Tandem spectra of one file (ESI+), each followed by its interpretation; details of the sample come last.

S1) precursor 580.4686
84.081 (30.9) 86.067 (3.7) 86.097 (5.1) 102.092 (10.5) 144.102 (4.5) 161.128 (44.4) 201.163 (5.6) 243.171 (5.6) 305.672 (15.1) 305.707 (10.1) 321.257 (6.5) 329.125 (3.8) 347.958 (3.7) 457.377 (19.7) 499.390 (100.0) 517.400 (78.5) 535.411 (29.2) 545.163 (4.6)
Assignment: Tentative formulas, best first: C33H62N3O5+ (68% of fragment height). If right, neutral C33H61N3O5, [M+H]+. Assuming C33H62N3O5+: main product ions: 535.411 C31H55N2O5+, 517.400 C31H53N2O4+, 499.390 C31H51N2O3+, 243.171 C12H23N2O3+, 161.128 C7H17N2O2+, 144.102 C7H14NO2+, 102.092 C5H12NO+, 86.097 C5H12N+, 84.081 C5H10N+. Neutral losses: C2H7N to 535.411. Eluted at 371 s.

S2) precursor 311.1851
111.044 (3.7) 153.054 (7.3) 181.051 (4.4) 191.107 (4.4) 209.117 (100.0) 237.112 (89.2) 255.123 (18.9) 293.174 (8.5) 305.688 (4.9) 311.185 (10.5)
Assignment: Likely formula C17H26O5 ([M+H]+, ion C17H27O5+). Estimated probability 0.83. Eluted at 372 s.
Peak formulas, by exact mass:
153.054: C8H9O3+
181.051: C9H9O4+
191.107: C12H15O2+
209.117: C12H17O3+
237.112: C13H17O4+ loss of C4H10O
255.123: C13H19O5+ loss of C4H8
293.174: C17H25O4+ loss of H2O
311.185: C17H27O5+ precursor

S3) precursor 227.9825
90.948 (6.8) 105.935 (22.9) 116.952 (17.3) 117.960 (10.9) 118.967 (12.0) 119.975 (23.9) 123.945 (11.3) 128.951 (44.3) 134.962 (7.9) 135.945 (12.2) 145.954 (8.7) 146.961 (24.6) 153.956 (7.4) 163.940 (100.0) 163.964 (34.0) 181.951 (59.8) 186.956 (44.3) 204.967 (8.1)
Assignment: Likely inorganic or metal-containing ion. Estimated probability 0.80. Eluted at 376 s.

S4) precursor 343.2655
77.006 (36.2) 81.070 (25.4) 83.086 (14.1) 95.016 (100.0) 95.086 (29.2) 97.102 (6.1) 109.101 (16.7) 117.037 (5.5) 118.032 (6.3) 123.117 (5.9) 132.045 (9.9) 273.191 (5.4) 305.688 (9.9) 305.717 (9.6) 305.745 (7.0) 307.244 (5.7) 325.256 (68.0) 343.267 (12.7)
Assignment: Likely formula C20H38O2S ([M+H]+, ion C20H39O2S+). Estimated probability 0.75. Eluted at 382 s.
Peak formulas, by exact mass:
77.006: C2H5OS+
81.070: C6H9+
83.086: C6H11+
95.016: C2H7O2S+
95.086: C7H11+
97.102: C7H13+
109.101: C8H13+
117.037: C5H9OS+
123.117: C9H15+
325.256: C20H37OS+ loss of H2O
343.267: C20H39O2S+ precursor
Candidates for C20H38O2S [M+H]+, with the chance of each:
CCCCCC=CCC=CCCCCCCCCS(=O)CCO (in silico), p=0.18
none of these, p=0.82

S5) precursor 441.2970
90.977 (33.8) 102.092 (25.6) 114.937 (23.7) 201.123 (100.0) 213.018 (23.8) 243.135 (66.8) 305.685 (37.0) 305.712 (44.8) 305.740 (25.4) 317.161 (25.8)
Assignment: Composition C26H42NaO4+; not identified further. This ion alone may not settle the call. Much of the strong signal is not assigned to this ion. Eluted at 388 s.

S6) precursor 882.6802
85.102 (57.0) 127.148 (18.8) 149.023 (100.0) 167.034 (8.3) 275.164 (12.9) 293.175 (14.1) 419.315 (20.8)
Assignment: Low-mass fragments fit 127.148 C9H19+, 85.102 C6H13+. Eluted at 389 s.

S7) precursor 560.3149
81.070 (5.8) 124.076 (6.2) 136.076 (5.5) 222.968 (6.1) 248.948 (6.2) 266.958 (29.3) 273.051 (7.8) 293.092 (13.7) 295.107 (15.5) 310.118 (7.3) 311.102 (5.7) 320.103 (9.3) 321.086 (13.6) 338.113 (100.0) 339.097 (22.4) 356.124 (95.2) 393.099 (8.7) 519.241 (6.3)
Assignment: Low-mass fragments fit 136.076 C8H10NO+, 124.076 C7H10NO+, 81.070 C6H9+. Eluted at 390 s.

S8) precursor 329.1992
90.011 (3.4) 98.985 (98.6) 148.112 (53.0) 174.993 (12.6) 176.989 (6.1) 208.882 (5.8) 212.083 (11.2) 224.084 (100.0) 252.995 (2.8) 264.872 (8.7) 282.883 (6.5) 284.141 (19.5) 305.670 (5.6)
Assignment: Neutral losses: C2H7N to 284.141. Low-mass fragments fit 148.112 C10H14N+. Eluted at 399 s.

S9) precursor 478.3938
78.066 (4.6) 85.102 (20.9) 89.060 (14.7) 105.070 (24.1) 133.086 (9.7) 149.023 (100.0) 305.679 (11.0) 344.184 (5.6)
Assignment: Low-mass fragments fit 105.070 C8H9+, 89.060 C4H9O2+, 85.102 C6H13+. Eluted at 399 s.

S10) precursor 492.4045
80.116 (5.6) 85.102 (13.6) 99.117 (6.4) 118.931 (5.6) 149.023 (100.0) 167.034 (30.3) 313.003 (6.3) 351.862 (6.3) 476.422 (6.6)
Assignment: Likely formula C30H50O4 ([M+NH4]+, ion C30H54NO4+). Class: Benzene and substituted derivatives. Estimated probability 0.90. Eluted at 402 s.
Peak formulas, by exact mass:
85.102: C6H13+
99.117: C7H15+
149.023: C8H5O3+
167.034: C8H7O4+
Candidates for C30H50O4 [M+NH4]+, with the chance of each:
Diundecyl phthalate, CCCCCCCCCCCOC(=O)c1ccccc1C(=O)OCCCCCCCCCCC, p=0.04
bis(9-methyldecyl) benzene-1,4-dicarboxylate, CC(C)CCCCCCCCOC(=O)c1ccc(C(=O)OCCCCCCCCC(C)C)cc1, p=0.03
CCCCCCCCCCCCOC(=O)c1ccc(C(=O)OCCCCCCCCCC)cc1 (in silico), p=0.03
none of these, p=0.90

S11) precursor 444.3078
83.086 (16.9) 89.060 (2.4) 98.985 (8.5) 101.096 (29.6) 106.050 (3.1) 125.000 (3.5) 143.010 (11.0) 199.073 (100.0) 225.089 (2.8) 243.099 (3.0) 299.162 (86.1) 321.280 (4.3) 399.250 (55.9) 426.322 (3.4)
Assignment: Likely formula C20H43O7P ([M+NH4]+, ion C20H47NO7P+). Estimated probability 0.84. Eluted at 403 s.
Peak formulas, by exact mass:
83.086: C6H11+
98.985: H4O4P+
101.096: C6H13O+
143.010: C2H8O5P+
199.073: C6H16O5P+
299.162: C12H28O6P+
399.250: C18H40O7P+ loss of C2H7N
Candidates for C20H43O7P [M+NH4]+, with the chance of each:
CCCCCCOCCOP(=O)(OCCOCCCC)OCCOCCCC (in silico), p=0.10
none of these, p=0.90

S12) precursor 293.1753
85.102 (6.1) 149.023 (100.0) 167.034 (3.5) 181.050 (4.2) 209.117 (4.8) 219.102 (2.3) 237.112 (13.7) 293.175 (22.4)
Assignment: Likely formula C17H24O4 ([M+H]+, ion C17H25O4+). Estimated probability 0.86. Eluted at 404 s.
Peak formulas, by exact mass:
85.102: C6H13+
149.023: C8H5O3+
181.050: C9H9O4+
209.117: C12H17O3+ loss of C5H8O
237.112: C13H17O4+ loss of C4H8
293.175: C17H25O4+ precursor

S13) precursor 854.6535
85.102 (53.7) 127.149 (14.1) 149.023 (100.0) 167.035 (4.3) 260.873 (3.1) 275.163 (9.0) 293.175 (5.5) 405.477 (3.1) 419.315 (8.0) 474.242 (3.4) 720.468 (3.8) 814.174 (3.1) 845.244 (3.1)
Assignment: Best ion formula, uncertain: C52H88NO8+. This ion alone may not settle the call. Estimated probability 0.53. Eluted at 408 s.
Peak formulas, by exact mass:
85.102: C6H13+
127.149: C9H19+
149.023: C8H5O3+
275.163: C17H23O3+
293.175: C17H25O4+
419.315: C26H43O4+

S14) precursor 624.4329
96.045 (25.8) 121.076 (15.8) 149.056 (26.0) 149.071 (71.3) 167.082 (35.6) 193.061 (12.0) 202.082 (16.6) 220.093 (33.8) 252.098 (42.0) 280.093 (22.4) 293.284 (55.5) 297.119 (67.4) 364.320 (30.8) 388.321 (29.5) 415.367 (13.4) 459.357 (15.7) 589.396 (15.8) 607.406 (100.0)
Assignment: [M+NH4]+ of C32H54N4O7; a weak lead is Rakicidin A, C=C1C=CC(=O)N(C)CC(=O)NC(C(O)C(N)=O)C(=O)OC(C(C)CCCCCCCCCCCC(C)C)C(C)C(=O)N1 or something close to it. Class: Peptidomimetics. Estimated probability 0.52. Eluted at 409 s.
Peak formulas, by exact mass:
96.045: C5H6NO+
121.076: C7H9N2+
149.056: C4H9N2O4+
149.071: C8H9N2O+
167.082: C8H11N2O2+
193.061: C9H9N2O3+
202.082: C7H12N3O4+
220.093: C7H14N3O5+
252.098: C11H14N3O4+
280.093: C12H14N3O5+
293.284: C20H37O+
297.119: C12H17N4O5+
364.320: C23H42NO2+
388.321: C25H42NO2+
415.367: C27H47N2O+
459.357: C28H47N2O3+
589.396: C32H53N4O6+ loss of H2O + NH3
607.406: C32H55N4O7+ loss of NH3
Candidates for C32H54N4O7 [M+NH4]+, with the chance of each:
Rakicidin A, C=C1C=CC(=O)N(C)CC(=O)NC(C(O)C(N)=O)C(=O)OC(C(C)CCCCCCCCCCCC(C)C)C(C)C(=O)N1, p=0.29
Rakicidin H, C=C1C=CC(=O)N(C)CC(=O)NC(C(O)C(N)=O)C(=O)OC(C(C)CCCCCCCCCCCCCC)C(C)C(=O)N1, p=0.13
C=C1C=CC(=O)N(C)CC(=O)NC(C(O)C(N)=O)C(=O)OC(C(C)CCCCCCCCCCCCC(C)C)CC(=O)N1, p=0.06
none of these, p=0.52

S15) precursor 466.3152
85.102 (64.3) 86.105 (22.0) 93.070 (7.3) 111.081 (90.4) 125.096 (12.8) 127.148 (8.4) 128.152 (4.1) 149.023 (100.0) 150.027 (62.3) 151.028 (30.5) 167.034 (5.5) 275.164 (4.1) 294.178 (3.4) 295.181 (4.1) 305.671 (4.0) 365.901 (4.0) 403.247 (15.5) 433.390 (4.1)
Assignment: Best ion formula, uncertain: C26H44NO6+. Estimated probability 0.70. Eluted at 410 s.
Peak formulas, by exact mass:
85.102: C6H13+
93.070: C7H9+
111.081: C7H11O+
125.096: C8H13O+
127.148: C9H19+
149.023: C8H5O3+
167.034: C8H7O4+
275.164: C17H23O3+
403.247: C24H35O5+ loss of C2H9NO

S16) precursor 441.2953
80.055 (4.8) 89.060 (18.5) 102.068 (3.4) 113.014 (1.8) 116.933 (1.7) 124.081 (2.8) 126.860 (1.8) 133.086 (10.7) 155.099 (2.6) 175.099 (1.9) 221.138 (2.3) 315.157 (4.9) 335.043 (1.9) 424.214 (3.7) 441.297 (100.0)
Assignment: Best ion formula, uncertain: C26H42NaO4+. This ion alone may not settle the call. Estimated probability 0.63. Eluted at 410 s.
Peak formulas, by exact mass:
315.157: C17H24NaO4+
441.297: C26H42NaO4+ precursor

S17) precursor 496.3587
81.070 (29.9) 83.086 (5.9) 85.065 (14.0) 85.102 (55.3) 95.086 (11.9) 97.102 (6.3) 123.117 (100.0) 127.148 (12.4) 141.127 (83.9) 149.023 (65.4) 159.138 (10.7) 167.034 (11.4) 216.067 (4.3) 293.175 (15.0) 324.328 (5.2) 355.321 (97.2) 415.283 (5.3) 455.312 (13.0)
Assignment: Low-mass fragments fit 141.127 C9H17O+, 127.148 C9H19+, 123.117 C9H15+, 97.102 C7H13+, 95.086 C7H11+, 85.102 C6H13+, 85.065 C5H9O+, 81.070 C6H9+. Eluted at 412 s.

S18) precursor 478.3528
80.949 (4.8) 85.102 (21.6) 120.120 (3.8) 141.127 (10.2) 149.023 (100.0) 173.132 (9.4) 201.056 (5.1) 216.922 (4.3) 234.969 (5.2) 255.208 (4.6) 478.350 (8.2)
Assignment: Best ion formula, uncertain: C28H48NO5+. Estimated probability 0.76. Eluted at 414 s.
Peak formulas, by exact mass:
85.102: C6H13+
141.127: C9H17O+
149.023: C8H5O3+
173.132: C13H17+
478.350: C28H48NO5+ precursor

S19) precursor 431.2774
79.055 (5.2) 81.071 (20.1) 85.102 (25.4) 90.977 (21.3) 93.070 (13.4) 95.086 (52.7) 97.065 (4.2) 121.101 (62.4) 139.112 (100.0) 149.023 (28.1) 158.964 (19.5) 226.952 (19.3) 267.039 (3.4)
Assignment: Best ion formula, uncertain: C24H40NaO5+. The call may need more than this one scan. Estimated probability 0.60. Eluted at 416 s.
Peak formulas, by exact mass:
79.055: C6H7+
81.071: C6H9+
85.102: C6H13+
93.070: C7H9+
95.086: C7H11+
97.065: C6H9O+
121.101: C9H13+
139.112: C9H15O+
149.023: C8H5O3+
Candidates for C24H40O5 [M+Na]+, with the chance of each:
cholic acid, CC(CCC(=O)O)C1CCC2C3C(O)CC4CC(O)CCC4(C)C3CC(O)C12C, p=0.12
CC(C(=O)OCCO)C1CCC2C3C(O)CC4CC(O)CCC4(C)C3CCC12C, p=0.03
none of these, p=0.85

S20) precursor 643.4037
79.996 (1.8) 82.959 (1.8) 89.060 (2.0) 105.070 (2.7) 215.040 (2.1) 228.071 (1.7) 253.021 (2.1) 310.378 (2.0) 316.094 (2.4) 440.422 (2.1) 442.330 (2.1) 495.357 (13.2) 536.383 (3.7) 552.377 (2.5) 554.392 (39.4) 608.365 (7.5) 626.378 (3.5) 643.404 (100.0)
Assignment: Best ion formula, uncertain: C33H56N4NaO7+. Estimated probability 0.63. Eluted at 416 s.
Peak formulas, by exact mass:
105.070: C8H9+
253.021: C8H5N4O6+
536.383: C31H51N3NaO3+
552.377: C31H51N3NaO4+ loss of C2H5NO3
554.392: C31H53N3NaO4+ loss of C2H3NO3
626.378: C33H53N3NaO7+ loss of NH3
643.404: C33H56N4NaO7+ precursor

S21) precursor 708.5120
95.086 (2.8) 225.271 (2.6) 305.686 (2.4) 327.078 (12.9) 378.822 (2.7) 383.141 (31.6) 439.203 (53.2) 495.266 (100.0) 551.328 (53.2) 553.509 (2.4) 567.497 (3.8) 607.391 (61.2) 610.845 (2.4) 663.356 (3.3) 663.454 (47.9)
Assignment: Tentative formulas, best first: C44H71NO4P+ (81% of fragment height). Neutral losses: C2H7N to 663.454. Eluted at 417 s.

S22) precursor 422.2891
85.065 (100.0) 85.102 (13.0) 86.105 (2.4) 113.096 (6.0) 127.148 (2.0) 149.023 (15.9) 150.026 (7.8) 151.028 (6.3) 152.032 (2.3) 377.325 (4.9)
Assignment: Likely formula C24H36O5 ([M+NH4]+, ion C24H40NO5+). Estimated probability 0.72. Eluted at 417 s.
Peak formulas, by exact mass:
85.065: C5H9O+
85.102: C6H13+
113.096: C7H13O+
149.023: C8H5O3+

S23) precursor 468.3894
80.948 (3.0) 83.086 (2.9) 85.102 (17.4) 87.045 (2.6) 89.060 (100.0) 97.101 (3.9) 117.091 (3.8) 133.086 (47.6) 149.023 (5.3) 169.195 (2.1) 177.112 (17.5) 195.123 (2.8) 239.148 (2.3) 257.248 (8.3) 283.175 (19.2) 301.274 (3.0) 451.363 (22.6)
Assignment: Likely formula C24H50O7 ([M+NH4]+, ion C24H54NO7+). Class: Organooxygen compounds. Estimated probability 0.82. Eluted at 418 s.
Peak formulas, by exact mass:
85.102: C6H13+
257.248: C16H33O2+
283.175: C12H27O7+
451.363: C24H51O7+ loss of NH3
Candidates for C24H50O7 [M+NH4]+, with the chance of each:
Hexaethylene glycol monododecyl ether, CCCCCCCCCCCCOCCOCCOCCOCCOCCOCCO, p=0.38
CCCCCCCCCCC(C)OCCOCCOCCOCCOCCOCCO (in silico), p=0.05
none of these, p=0.57

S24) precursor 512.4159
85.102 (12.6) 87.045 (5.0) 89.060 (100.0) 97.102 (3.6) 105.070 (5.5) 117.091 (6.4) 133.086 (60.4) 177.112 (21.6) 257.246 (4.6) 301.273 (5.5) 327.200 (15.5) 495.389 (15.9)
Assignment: [M+NH4]+ of C26H54O8; probably Dodecylheptaglycol, CCCCCCCCCCCCOCCOCCOCCOCCOCCOCCOCCO or a near isomer. Class: Organooxygen compounds. Estimated probability 0.70. Eluted at 418 s.
Peak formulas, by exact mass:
85.102: C6H13+
87.045: C4H7O2+
89.060: C4H9O2+
105.070: C8H9+
117.091: C6H13O2+
133.086: C6H13O3+
177.112: C8H17O4+
327.200: C14H31O8+
495.389: C26H55O8+ loss of NH3
Candidates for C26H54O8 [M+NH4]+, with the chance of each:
Dodecylheptaglycol, CCCCCCCCCCCCOCCOCCOCCOCCOCCOCCOCCO, p=0.70
none of these, p=0.30

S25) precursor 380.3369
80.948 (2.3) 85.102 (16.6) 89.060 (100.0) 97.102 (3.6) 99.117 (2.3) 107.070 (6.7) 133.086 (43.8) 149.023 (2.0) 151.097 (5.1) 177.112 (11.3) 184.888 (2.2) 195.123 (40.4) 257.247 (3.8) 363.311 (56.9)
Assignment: [M+NH4]+ of C20H42O5; probably 3,6,9,12-Tetraoxatetracosan-1-ol, CCCCCCCCCCCCOCCOCCOCCOCCO or a near isomer. Class: Organooxygen compounds. Estimated probability 0.73. Eluted at 418 s.
Peak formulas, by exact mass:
85.102: C6H13+
107.070: C4H11O3+
151.097: C6H15O4+
195.123: C8H19O5+
363.311: C20H43O5+ loss of NH3
Candidates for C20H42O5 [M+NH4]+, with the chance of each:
3,6,9,12-Tetraoxatetracosan-1-ol, CCCCCCCCCCCCOCCOCCOCCOCCO, p=0.73
2-[2-[2-[2-(3-methylundecoxy)ethoxy]ethoxy]ethoxy]ethanol, CCCCCCCCC(C)CCOCCOCCOCCOCCO, p=0.06
none of these, p=0.21

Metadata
Organisms in the study include: Streptomyces, Micromonospora, Actinomadura, Verrucosispora
Acquired on: Q Exactive
Method: Q Exactive, C18, positive mode
Medium: medium A1
Time: 7 days
Extract: ethyl acetate
Strain: PTE-076
Material: bacterial culture crude extract
Dataset: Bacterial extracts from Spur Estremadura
